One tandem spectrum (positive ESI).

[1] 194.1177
#1 58.066 : 180 (C3H8N+ (loss of C8H8O2))
#2 110.071 : 221
#3 111.080 : 122 (C7H11O+ (loss of C4H5NO))
#4 111.092 : 122
#5 112.087 : 131
#6 113.964 : 167
#7 124.087 : 231
#8 134.072 : 129
#9 135.044 : 517 (C8H7O2+ (loss of C3H9N))
#10 135.081 : 209 (C9H11O+ (loss of C2H5NO))
#11 151.098 : 305
#12 175.098 : 122
#13 176.106 : 419 (C11H14NO+ (loss of H2O))
#14 194.118 : 999 (C11H16NO2+ (precursor))
Best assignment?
Ion formula C11H16NO2+; adduct and structure open. A better scan would help confirm this. RT 5.1 min.
Possible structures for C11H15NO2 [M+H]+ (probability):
Methedrone, CNC(C)C(=O)c1ccc(OC)cc1, p=22%
2-amino-1-(4-methoxyphenyl)butan-1-one, CCC(N)C(=O)c1ccc(OC)cc1, p=4%
not listed, p=74%

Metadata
Acquired on: Q-Exactive
Run details: run type: blank; method: C18 reversed-phase, positive mode, Q-Exactive
Study: Mouse Blood Metabolites
